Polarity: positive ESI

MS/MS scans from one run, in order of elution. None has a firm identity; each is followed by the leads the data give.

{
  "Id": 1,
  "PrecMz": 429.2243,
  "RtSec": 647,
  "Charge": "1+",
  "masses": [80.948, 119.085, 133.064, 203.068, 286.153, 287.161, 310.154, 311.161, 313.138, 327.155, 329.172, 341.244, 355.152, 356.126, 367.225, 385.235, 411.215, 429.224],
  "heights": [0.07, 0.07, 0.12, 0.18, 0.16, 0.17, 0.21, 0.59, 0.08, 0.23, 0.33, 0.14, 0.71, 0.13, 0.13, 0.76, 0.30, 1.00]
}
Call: C23H34NaO6+; most likely C23H34O6 as [M+Na]+. No structure assigned. This ion alone may not settle the call. Confidence 0.79.
Fragment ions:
- 119.085 C9H11+
- 133.064 C9H9O+
- 203.068 C10H12NaO3+
- 286.153 C16H23NaO3+•
- 287.161 C16H24NaO3+
- 310.154 C18H23NaO3+•
- 311.161 C18H24NaO3+
- 327.155 C18H24NaO4+
- 329.172 C18H26NaO4+
- 341.244 C21H34NaO2+ loss of C2O4
- 355.152 C19H24NaO5+ loss of C4H10O
- 367.225 C22H32NaO3+ loss of CH2O3
- 385.235 C22H34NaO4+ loss of CO2
- 411.215 C23H32NaO5+ loss of H2O
- 429.224 C23H34NaO6+ (precursor)

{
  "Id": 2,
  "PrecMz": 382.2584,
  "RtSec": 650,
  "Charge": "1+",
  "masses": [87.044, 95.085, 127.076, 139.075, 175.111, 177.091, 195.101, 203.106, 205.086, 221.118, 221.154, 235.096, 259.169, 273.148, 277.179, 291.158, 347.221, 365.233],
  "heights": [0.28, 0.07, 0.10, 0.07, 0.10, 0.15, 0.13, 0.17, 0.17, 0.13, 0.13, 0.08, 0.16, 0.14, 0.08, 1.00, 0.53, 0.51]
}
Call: C21H36NO5+; most likely C21H32O5 as [M+NH4]+. No structure assigned. Confidence 0.97.
Possible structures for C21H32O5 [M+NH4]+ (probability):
- CCC(C)C(=O)C1=C(O)C(O)(C(=O)CCC(C)C)C(CC=C(C)C)C1=O (0.05)
- CCC(C)C(=O)C1C(=O)C(CC=C(C)C)C(O)C(O)(CC=C(C)C)C1=O (0.04)
- CC(C)=CCC1C(=O)C(C(=O)CC(C)C)=C(O)C1(O)C(=O)CCC(C)C (0.04)
- CC(C)=CCC1=C(O)C(C(=O)CC(C)C)=C(O)C(O)(CC=C(C)C)C1O (0.04)
- none of these (0.83)
Fragment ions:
- 87.044 C4H7O2+
- 95.085 C7H11+
- 127.076 C7H11O2+
- 139.075 C8H11O2+
- 175.111 C12H15O+
- 177.091 C11H13O2+
- 195.101 C11H15O3+
- 203.106 C13H15O2+
- 205.086 C12H13O3+
- 221.118 C13H17O3+
- 221.154 C14H21O2+
- 277.179 C17H25O3+
- 347.221 C21H31O4+ loss of H2O + NH3
- 365.233 C21H33O5+ loss of NH3

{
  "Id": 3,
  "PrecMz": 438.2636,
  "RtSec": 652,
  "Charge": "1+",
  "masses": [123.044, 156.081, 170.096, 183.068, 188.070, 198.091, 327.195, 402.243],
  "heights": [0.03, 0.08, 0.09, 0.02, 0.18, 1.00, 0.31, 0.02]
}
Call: Tentative composition C27H36NO4+. Confidence 0.61.
Fragment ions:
- 156.081 C11H10N+
- 170.096 C12H12N+
- 188.070 C11H10NO2+
- 198.091 C13H12NO+
- 327.195 C21H27O3+

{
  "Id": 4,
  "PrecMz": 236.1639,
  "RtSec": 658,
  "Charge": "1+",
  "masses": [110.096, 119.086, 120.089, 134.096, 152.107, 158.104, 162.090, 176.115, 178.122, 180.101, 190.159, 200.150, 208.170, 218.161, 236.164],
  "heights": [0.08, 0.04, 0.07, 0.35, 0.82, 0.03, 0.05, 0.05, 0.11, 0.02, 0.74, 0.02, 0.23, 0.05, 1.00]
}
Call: C14H22NO2+; most likely C14H21NO2 as [M+H]+. No structure assigned. Confidence 0.84.
Fragment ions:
- 110.096 C7H12N+
- 119.086 C9H11+
- 134.096 C9H12N+
- 152.107 C9H14NO+ loss of C5H8O
- 178.122 C11H16NO+ loss of C3H6O
- 190.159 C13H20N+ loss of CH2O2
- 208.170 C13H22NO+ loss of CO
- 236.164 C14H22NO2+ (precursor)

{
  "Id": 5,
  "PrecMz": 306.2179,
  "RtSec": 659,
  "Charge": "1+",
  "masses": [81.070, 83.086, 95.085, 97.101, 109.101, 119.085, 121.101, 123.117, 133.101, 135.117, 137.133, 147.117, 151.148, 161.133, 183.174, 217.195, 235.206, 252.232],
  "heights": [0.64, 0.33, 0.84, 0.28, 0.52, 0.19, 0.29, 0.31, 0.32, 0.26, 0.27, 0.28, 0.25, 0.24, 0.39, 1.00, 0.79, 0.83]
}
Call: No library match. No formula scored well. Small ions: 161.133 C12H17+, 151.148 C11H19+, 147.117 C11H15+, 137.133 C10H17+, 135.117 C10H15+, 133.101 C10H13+, 123.117 C9H15+, 121.101 C9H13+, 119.085 C9H11+, 109.101 C8H13+, 97.101 C7H13+, 95.085 C7H11+, 83.086 C6H11+, 81.070 C6H9+.

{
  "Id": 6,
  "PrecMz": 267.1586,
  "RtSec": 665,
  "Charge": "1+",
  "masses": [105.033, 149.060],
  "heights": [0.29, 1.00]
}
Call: Tentatively 2-(2-butoxyethoxy)ethyl benzoate, CCCCOCCOCCOC(=O)c1ccccc1 (C15H22O4, [M+H]+). Class: Benzene and substituted derivatives. Confidence 0.70.
Possible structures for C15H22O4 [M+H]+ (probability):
- 2-(2-butoxyethoxy)ethyl benzoate, CCCCOCCOCCOC(=O)c1ccccc1 (0.70)
- none of these (0.30)
Fragment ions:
- 105.033 C7H5O+
- 149.060 C9H9O2+

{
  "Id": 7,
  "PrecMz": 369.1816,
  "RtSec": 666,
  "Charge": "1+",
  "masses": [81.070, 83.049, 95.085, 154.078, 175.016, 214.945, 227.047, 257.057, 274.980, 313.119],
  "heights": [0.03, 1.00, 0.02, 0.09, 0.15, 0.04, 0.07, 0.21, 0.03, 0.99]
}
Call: Tentative composition C19H30O5P+. Confidence 0.67.
Possible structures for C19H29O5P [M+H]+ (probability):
- CC(C)(C)c1ccc(OP2(=O)OCC3(COC3)CO2)c(C(C)(C)C)c1 (in silico) (0.14)
- none of these (0.86)
Fragment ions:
- 83.049 C5H7O+
- 175.016 C6H8O4P+
- 227.047 C10H12O4P+
- 257.057 C11H14O5P+
- 313.119 C15H22O5P+ loss of C4H8

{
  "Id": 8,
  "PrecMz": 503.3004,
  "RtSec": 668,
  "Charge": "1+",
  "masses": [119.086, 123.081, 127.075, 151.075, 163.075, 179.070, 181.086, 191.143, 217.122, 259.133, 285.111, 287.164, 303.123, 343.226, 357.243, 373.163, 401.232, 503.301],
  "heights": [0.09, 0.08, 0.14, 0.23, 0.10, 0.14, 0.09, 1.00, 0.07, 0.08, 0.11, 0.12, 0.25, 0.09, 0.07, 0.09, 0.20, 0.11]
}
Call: Tentative composition C29H43O7+. Confidence 0.84.
Possible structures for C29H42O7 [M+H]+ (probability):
- 3beta-Methoxy-2,3-dihydrowithaferin A, COC1CC(=O)C2(C)C3CCC4(C)C(C(C)C5CC(C)=C(CO)C(=O)O5)CCC4C3CC3OC32C1O (0.14)
- none of these (0.86)
Fragment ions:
- 119.086 C9H11+
- 123.081 C8H11O+
- 127.075 C7H11O2+
- 151.075 C9H11O2+
- 163.075 C10H11O2+
- 179.070 C10H11O3+
- 181.086 C10H13O3+
- 191.143 C13H19O+
- 217.122 C14H17O2+
- 259.133 C16H19O3+
- 285.111 C17H17O4+
- 287.164 C18H23O3+
- 303.123 C17H19O5+
- 343.226 C22H31O3+
- 357.243 C23H33O3+
- 373.163 C21H25O6+
- 401.232 C24H33O5+
- 503.301 C29H43O7+ (precursor)

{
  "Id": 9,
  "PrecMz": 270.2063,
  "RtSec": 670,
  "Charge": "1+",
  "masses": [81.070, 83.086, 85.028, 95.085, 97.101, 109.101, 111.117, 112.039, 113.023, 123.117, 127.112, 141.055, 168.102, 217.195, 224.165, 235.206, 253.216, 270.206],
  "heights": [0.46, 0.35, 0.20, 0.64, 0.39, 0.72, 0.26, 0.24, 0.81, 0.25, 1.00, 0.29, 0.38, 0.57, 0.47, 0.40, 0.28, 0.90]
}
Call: Tentative composition C15H28NO3+. Confidence 0.83.
Fragment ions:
- 81.070 C6H9+
- 83.086 C6H11+
- 85.028 C4H5O2+
- 95.085 C7H11+
- 97.101 C7H13+
- 109.101 C8H13+
- 111.117 C8H15+
- 112.039 C5H6NO2+
- 113.023 C5H5O3+
- 123.117 C9H15+
- 127.112 C8H15O+
- 141.055 C7H9O3+
- 168.102 C9H14NO2+
- 224.165 C13H22NO2+ loss of C2H6O
- 270.206 C15H28NO3+ (precursor)

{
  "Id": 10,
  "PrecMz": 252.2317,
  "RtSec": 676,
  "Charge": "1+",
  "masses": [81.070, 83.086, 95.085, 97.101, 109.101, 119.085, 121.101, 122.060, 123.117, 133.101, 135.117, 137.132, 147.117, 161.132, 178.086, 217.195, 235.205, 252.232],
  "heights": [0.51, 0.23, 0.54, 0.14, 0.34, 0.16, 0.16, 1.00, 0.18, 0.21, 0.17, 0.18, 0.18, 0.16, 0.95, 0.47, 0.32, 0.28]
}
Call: Tentative composition C16H30NO+. Confidence 0.83.
Fragment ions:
- 81.070 C6H9+
- 83.086 C6H11+
- 95.085 C7H11+
- 97.101 C7H13+
- 109.101 C8H13+
- 119.085 C9H11+
- 121.101 C9H13+
- 123.117 C9H15+
- 133.101 C10H13+
- 135.117 C10H15+
- 137.132 C10H17+
- 217.195 C16H25+ loss of H2O + NH3
- 235.205 C16H27O+ loss of NH3
- 252.232 C16H30NO+ (precursor)

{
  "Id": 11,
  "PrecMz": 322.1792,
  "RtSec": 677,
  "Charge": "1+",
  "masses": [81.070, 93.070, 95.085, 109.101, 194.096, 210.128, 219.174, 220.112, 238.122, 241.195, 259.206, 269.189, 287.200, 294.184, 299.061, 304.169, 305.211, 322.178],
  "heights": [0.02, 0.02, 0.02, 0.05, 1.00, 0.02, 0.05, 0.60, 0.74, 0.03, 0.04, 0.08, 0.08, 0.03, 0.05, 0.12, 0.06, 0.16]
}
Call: Tentative composition C21H24NO2+. Confidence 0.78.
Fragment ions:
- 109.101 C8H13+
- 194.096 C14H12N+
- 220.112 C16H14N+
- 238.122 C16H16NO+ loss of C5H8O
- 304.169 C21H22NO+ loss of H2O
- 322.178 C21H24NO2+ (precursor)

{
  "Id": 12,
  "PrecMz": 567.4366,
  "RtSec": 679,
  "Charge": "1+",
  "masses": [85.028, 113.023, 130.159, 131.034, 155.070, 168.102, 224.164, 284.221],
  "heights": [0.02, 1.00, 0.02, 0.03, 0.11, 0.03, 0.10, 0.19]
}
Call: Tentative composition C32H59N2O6+. Confidence 0.51.
Fragment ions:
- 113.023 C5H5O3+
- 155.070 C8H11O3+
- 224.164 C13H22NO2+
- 284.221 C16H30NO3+

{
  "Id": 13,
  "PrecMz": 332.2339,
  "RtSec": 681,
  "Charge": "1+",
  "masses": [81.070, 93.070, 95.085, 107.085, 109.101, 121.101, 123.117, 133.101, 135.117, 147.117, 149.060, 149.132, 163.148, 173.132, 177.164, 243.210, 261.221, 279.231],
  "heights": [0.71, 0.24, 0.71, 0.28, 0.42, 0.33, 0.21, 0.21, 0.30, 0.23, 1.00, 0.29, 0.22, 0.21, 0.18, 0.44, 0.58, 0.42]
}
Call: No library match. Candidate ion formulas, none certain: C19H30N3O2+ (100% of fragment height). Small ions: 173.132 C13H17+, 163.148 C12H19+, 149.132 C11H17+, 147.117 C11H15+, 135.117 C10H15+, 133.101 C10H13+, 123.117 C9H15+, 121.101 C9H13+, 109.101 C8H13+, 107.085 C8H11+, 95.085 C7H11+, 93.070 C7H9+, 81.070 C6H9+.

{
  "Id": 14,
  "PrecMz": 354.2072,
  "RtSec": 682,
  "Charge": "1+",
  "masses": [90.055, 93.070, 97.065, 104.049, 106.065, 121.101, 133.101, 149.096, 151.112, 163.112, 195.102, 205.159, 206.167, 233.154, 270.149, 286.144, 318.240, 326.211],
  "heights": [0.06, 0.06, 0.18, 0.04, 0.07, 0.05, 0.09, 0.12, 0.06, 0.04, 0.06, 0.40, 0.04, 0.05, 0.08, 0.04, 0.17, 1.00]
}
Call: Tentative composition C22H28NO3+. Confidence 0.57.
Fragment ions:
- 90.055 C3H8NO2+
- 93.070 C7H9+
- 97.065 C6H9O+
- 106.065 C7H8N+
- 121.101 C9H13+
- 133.101 C10H13+
- 149.096 C10H13O+
- 151.112 C10H15O+
- 163.112 C11H15O+
- 195.102 C11H15O3+
- 205.159 C14H21O+
- 233.154 C15H21O2+
- 270.149 C17H20NO2+ loss of C5H8O
- 326.211 C21H28NO2+ loss of CO

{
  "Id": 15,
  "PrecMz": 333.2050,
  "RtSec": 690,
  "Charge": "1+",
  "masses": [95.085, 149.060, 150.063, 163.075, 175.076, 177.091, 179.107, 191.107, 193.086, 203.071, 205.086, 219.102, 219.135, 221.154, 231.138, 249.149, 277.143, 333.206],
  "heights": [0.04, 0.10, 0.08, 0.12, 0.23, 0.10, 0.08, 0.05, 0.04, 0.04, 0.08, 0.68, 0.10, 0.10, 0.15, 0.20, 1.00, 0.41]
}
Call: Tentative composition C20H29O4+. Confidence 0.77.
Fragment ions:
- 149.060 C9H9O2+
- 163.075 C10H11O2+
- 175.076 C11H11O2+
- 177.091 C11H13O2+
- 179.107 C11H15O2+
- 191.107 C12H15O2+
- 205.086 C12H13O3+
- 219.102 C13H15O3+
- 221.154 C14H21O2+
- 231.138 C15H19O2+
- 249.149 C15H21O3+ loss of C5H8O
- 277.143 C16H21O4+ loss of C4H8
- 333.206 C20H29O4+ (precursor)

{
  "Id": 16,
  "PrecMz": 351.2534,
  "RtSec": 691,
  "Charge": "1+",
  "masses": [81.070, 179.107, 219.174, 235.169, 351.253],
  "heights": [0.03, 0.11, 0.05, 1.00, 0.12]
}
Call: Tentative composition C21H35O4+. Confidence 0.79.
Possible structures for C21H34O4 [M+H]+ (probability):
- CCC(C)(C)C(=O)OCCCC(=O)OC1(C)C2CC3CC(C2)CC1C3 (0.12)
- CCC(C)(C)C(=O)OC12CC3CC(C1)CC(C(=O)OC(C)(C)C)(C3)C2 (0.05)
- butyl 3-(3,4-dibutoxyphenyl)propanoate, CCCCOC(=O)CCc1ccc(OCCCC)c(OCCCC)c1 (0.05)
- CCC(C)(C)C(=O)OCCCC(=O)OC12CC3CC(CC(C3)C1C)C2 (0.05)
- CCC(C)(C)C(=O)OCCCC(=O)OC1C2CC3CC1CC(C)(C3)C2 (0.03)
- none of these (0.70)
Fragment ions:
- 179.107 C11H15O2+
- 219.174 C15H23O+
- 235.169 C15H23O2+
- 351.253 C21H35O4+ (precursor)

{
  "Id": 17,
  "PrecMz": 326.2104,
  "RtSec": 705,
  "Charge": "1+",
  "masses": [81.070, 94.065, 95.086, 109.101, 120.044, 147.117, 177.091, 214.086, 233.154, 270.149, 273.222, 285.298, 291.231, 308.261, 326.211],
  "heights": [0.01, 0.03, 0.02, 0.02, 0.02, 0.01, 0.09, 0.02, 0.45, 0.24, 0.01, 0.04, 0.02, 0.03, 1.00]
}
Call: Tentative composition C21H28NO2+. Confidence 0.82.
Possible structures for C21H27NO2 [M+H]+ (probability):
- 3,5-ditert-butyl-4-hydroxy-N-phenylbenzamide, CC(C)(C)c1cc(C(=O)Nc2ccccc2)cc(C(C)(C)C)c1O (0.25)
- none of these (0.75)
Fragment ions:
- 94.065 C6H8N+
- 95.086 C7H11+
- 109.101 C8H13+
- 120.044 C7H6NO+
- 177.091 C11H13O2+
- 214.086 C13H12NO2+
- 233.154 C15H21O2+ loss of C6H7N
- 270.149 C17H20NO2+ loss of C4H8
- 326.211 C21H28NO2+ (precursor)

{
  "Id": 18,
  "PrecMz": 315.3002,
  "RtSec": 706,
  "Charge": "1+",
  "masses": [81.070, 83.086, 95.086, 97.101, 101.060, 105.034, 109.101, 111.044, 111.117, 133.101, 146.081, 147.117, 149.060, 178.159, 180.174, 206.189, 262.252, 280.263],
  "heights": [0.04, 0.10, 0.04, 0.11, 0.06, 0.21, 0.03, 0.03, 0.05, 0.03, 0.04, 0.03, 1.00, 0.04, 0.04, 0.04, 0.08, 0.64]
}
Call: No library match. Candidate ion formulas, none certain: C18H39N2O2+ (84% of fragment height). Mass differences fit H2O + NH3 to 280.263. Small ions: 111.117 C8H15+, 101.060 C5H9O2+, 97.101 C7H13+, 83.086 C6H11+.

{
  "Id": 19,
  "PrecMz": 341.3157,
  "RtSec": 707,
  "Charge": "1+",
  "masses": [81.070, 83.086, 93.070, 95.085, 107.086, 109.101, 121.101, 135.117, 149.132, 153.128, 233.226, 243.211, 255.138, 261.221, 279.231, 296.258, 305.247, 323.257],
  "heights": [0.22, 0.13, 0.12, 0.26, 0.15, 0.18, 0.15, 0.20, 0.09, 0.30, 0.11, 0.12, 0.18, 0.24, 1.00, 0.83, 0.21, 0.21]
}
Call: Tentative composition C20H41N2O2+. This ion alone may not settle the call. Confidence 0.59.
Fragment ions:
- 81.070 C6H9+
- 83.086 C6H11+
- 93.070 C7H9+
- 95.085 C7H11+
- 107.086 C8H11+
- 109.101 C8H13+
- 121.101 C9H13+
- 135.117 C10H15+
- 149.132 C11H17+
- 153.128 C10H17O+
- 233.226 C17H29+
- 296.258 C18H34NO2+ loss of C2H7N

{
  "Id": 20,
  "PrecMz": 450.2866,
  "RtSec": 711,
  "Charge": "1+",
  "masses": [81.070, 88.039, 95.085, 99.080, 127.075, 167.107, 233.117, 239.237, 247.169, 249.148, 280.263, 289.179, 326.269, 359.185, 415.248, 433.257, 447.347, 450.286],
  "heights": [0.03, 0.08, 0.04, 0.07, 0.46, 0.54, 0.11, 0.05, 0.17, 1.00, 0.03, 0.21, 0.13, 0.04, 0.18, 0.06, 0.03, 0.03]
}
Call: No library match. Candidate ion formulas, none certain: C25H40NO6+ (95% of fragment height). Mass differences fit H2O + NH3 to 415.248. Small ions: 127.075 C7H11O2+, 99.080 C6H11O+, 88.039 C3H6NO2+.

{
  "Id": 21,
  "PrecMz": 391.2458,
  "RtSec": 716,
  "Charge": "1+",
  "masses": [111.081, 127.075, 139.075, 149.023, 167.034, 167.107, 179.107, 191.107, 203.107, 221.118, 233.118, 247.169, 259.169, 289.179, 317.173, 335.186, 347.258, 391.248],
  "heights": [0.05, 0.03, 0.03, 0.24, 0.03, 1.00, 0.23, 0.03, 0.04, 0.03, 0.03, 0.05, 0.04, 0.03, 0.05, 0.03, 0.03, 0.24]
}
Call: Tentative composition C21H36NaO5+. This ion alone may not settle the call. Confidence 0.55.
Fragment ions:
- 111.081 C7H11O+
- 149.023 C8H5O3+
- 167.107 C10H15O2+
- 179.107 C11H15O2+
- 203.107 C13H15O2+
- 247.169 C16H23O2+
- 317.173 C17H26NaO4+ loss of C4H10O
- 391.248 C21H36NaO5+ (precursor)

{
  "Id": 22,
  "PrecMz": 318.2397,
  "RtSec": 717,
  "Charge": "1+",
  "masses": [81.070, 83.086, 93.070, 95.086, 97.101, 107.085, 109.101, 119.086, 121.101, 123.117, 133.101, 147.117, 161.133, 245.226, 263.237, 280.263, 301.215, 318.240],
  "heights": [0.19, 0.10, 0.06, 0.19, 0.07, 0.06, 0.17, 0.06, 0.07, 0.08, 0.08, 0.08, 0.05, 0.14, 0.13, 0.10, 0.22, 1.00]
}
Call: Tentative composition C18H33NNaO2+. This ion alone may not settle the call. Confidence 0.90.
Fragment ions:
- 81.070 C6H9+
- 83.086 C6H11+
- 93.070 C7H9+
- 95.086 C7H11+
- 97.101 C7H13+
- 107.085 C8H11+
- 109.101 C8H13+
- 119.086 C9H11+
- 121.101 C9H13+
- 123.117 C9H15+
- 133.101 C10H13+
- 147.117 C11H15+
- 161.133 C12H17+
- 245.226 C18H29+ loss of H4NNaO2
- 263.237 C18H31O+ loss of H2NNaO
- 318.240 C18H33NNaO2+ (precursor)

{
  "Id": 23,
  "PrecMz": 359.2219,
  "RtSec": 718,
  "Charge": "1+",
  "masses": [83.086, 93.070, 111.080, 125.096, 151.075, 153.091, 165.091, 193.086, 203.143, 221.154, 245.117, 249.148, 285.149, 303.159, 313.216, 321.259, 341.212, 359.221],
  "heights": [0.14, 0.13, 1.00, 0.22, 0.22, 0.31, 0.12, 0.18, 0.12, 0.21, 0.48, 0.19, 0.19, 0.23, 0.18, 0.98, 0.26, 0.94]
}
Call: C22H31O4+; most likely C22H30O4 as [M+H]+. No structure assigned. Confidence 0.84.
Possible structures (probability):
- C=C(C)C1CC23C(=O)C(C(=O)C(C)CC)=C(O)C(C)(CC2C1(C)C)C3=O as [M+H]+ (0.30)
- COc1cc(C)c(O)c(CC=C(C)CC(=O)CCCC(=O)C=C(C)C)c1 as [M+H]+ (0.29)
- CCC(C)C(=O)C1=C(O)C2(C)C(=O)C(CC=C(C)C)(CC2C(C)(C)O)C1=O as [M+H-H2O]+ (0.05)
- none of these (0.36)
Fragment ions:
- 83.086 C6H11+
- 93.070 C7H9+
- 111.080 C7H11O+
- 125.096 C8H13O+
- 151.075 C9H11O2+
- 153.091 C9H13O2+
- 165.091 C10H13O2+
- 193.086 C11H13O3+
- 203.143 C14H19O+
- 221.154 C14H21O2+
- 245.117 C15H17O3+
- 249.148 C15H21O3+
- 285.149 C18H21O3+ loss of C4H10O
- 303.159 C18H23O4+ loss of C4H8
- 313.216 C21H29O2+ loss of CH2O2
- 341.212 C22H29O3+ loss of H2O
- 359.221 C22H31O4+ (precursor)

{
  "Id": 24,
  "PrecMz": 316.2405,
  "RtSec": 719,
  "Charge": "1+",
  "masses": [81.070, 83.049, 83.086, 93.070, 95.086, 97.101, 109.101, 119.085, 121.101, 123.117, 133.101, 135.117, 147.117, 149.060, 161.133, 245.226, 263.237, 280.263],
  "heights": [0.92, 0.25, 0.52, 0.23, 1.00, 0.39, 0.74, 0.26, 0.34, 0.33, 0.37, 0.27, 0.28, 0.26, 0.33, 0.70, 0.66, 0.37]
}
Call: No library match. No formula scored well. Mass differences fit HCl to 280.263. Small ions: 161.133 C12H17+, 123.117 C9H15+, 109.101 C8H13+, 97.101 C7H13+, 95.086 C7H11+, 93.070 C7H9+, 83.086 C6H11+, 83.049 C5H7O+, 81.070 C6H9+.

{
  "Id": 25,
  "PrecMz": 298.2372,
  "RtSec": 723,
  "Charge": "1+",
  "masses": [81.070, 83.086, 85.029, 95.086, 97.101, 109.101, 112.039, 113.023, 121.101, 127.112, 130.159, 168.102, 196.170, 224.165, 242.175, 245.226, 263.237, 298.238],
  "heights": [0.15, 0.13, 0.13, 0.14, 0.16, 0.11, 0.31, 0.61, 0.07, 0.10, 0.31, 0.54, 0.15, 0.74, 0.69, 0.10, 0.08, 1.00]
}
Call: C17H32NO3+; most likely C17H31NO3 as [M+H]+. No structure assigned. Confidence 0.89.
Fragment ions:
- 81.070 C6H9+
- 83.086 C6H11+
- 85.029 C4H5O2+
- 95.086 C7H11+
- 97.101 C7H13+
- 109.101 C8H13+
- 112.039 C5H6NO2+
- 113.023 C5H5O3+
- 121.101 C9H13+
- 127.112 C8H15O+
- 130.159 C8H20N+
- 168.102 C9H14NO2+
- 196.170 C12H22NO+
- 224.165 C13H22NO2+ loss of C4H10O
- 242.175 C13H24NO3+ loss of C4H8
- 298.238 C17H32NO3+ (precursor)
